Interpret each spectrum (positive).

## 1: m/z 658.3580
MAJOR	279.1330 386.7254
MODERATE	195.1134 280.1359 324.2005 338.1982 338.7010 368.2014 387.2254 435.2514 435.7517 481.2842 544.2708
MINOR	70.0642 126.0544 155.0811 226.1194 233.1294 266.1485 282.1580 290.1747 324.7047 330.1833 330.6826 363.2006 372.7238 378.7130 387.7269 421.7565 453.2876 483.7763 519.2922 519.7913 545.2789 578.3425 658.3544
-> Fragments: 545.2789 C31H37N4O5+, 233.1294 C13H17N2O2+, 195.1134 C10H15N2O2+, 155.0811 C7H11N2O2+. Best ion formula, uncertain: C32H48N7O8+. Retention 3.5 min.

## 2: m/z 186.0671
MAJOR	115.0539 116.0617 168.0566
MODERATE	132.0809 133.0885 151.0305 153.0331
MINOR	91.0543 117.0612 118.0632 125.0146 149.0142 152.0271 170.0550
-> Fragments: 168.0566 C9H11ClN+, 151.0305 C9H8Cl+, 132.0809 C9H10N+, 91.0543 C7H7+. Best ion formula, uncertain: C9H13ClNO+. May be an in-source fragment. Retention 3.7 min.

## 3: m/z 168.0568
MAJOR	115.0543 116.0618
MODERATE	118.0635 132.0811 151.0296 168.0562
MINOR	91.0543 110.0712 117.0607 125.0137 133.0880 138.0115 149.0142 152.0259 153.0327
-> Fragment formulas: 151.0296 C9H8Cl+, 132.0811 C9H10N+. The ion is C9H11ClN+. May be an in-source fragment. Retention 3.7 min.

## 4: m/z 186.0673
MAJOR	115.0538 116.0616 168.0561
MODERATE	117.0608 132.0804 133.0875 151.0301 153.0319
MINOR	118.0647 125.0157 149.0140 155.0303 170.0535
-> Assigned ions: 168.0561 C9H11ClN+, 151.0301 C9H8Cl+, 132.0804 C9H10N+. Best ion formula, uncertain: C9H13ClNO+. Likely class: Benzene and substituted derivatives. May be an in-source fragment. Retention 3.7 min.

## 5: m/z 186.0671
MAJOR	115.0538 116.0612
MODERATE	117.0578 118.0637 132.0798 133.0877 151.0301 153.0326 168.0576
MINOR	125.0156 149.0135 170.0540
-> Assigned ions: 168.0576 C9H11ClN+, 151.0301 C9H8Cl+, 132.0798 C9H10N+, 125.0156 C7H6Cl+. Best ion formula, uncertain: C9H13ClNO+. Likely class: Benzene and substituted derivatives. May be an in-source fragment. Retention 3.8 min.

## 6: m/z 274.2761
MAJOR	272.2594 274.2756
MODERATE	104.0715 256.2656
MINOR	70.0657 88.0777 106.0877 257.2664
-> Peaks explained: 256.2656 C16H34NO+, 104.0715 C4H10NO2+. Best ion formula, uncertain: C16H36NO2+. Retention 5.6 min.

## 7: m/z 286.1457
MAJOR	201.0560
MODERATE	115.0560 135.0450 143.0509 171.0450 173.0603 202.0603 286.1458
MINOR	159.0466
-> The ion is C17H20NO3+. A better scan would help confirm this. Retention 5.7 min.

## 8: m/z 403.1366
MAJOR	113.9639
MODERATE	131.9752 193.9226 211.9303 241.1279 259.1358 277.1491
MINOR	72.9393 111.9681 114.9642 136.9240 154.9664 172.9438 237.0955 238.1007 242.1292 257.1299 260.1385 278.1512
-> Probably not a sample metabolite as such: iron adduct ion, FeC16H31N2O4S+. A better scan would help confirm this. Retention 5.8 min.

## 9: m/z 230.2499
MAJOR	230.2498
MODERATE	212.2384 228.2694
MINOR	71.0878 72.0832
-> Best ion formula, uncertain: C14H32NO+. Retention 5.8 min.

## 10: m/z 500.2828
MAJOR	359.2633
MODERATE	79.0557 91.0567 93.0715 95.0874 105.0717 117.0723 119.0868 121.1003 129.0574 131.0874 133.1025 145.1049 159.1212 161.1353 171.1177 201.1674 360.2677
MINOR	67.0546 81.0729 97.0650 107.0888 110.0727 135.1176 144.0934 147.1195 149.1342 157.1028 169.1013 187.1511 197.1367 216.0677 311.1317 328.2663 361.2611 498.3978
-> The ion is C25H43NO7P+. Retention 6.0 min.

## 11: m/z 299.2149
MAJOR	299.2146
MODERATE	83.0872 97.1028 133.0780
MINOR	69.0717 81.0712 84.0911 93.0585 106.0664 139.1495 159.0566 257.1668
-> [M+H]+ of C19H26N2O; best candidate, uncertain: CC1CCC(C(C)C)C(C(=O)Nc2ccc(CC#N)cc2)C1. A better scan would help confirm this. Retention 6.4 min.
Ranked candidates for C19H26N2O [M+H]+: CC1CCC(C(C)C)C(C(=O)Nc2ccc(CC#N)cc2)C1: 0.59 | none of these: 0.41

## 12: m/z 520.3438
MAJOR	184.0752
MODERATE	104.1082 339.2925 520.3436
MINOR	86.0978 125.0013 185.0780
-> Fragment formulas: 125.0013 C2H6O4P+, 104.1082 C5H14NO+, 86.0978 C5H12N+. C26H51NO7P+; most likely C26H50NO7P as [M+H]+. No structure assigned. Likely class: Glycerophospholipids. Retention 6.5 min.

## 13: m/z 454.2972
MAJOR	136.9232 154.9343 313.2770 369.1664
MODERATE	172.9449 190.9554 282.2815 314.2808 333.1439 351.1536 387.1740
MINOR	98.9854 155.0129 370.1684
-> Best ion formula, uncertain: C21H45NO7P+. A better scan would help confirm this. Some main peaks are unassigned, so the spectrum may be mixed. Retention 6.6 min.

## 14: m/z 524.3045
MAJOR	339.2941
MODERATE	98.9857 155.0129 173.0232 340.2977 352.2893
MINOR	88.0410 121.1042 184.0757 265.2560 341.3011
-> Fragment formulas: 184.0757 C12H10NO+, 98.9857 H4O4P+, 88.0410 C3H6NO2+. The ion is C24H47NO9P+. Retention 6.6 min.

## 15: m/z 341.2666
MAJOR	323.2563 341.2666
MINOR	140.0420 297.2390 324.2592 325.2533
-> Best ion formula, uncertain: C20H37O4+. May be an in-source fragment. Retention 6.8 min.

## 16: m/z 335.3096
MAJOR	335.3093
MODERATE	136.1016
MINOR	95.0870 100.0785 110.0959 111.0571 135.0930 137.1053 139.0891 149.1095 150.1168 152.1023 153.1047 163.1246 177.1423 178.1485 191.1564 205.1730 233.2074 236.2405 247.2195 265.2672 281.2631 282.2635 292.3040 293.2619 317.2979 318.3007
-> Peaks explained: 317.2979 C21H37N2+, 191.1564 C12H19N2+, 135.0930 C8H11N2+. The ion is C21H39N2O+. Retention 7.0 min.

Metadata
Source: Homo sapiens
Mass spectrometer: maXis
Study design: Saliva from ten healthy volunteers was collected at nine time points over a day, with some time points taken before and after tooth brushing. The study profiles saliva metabolite variation over time and with brushing.
Treatment: after tooth brushing
Material: saliva
Time: time point 2
Extract: methanol
Data set: SEED - Saliva Metabolomics
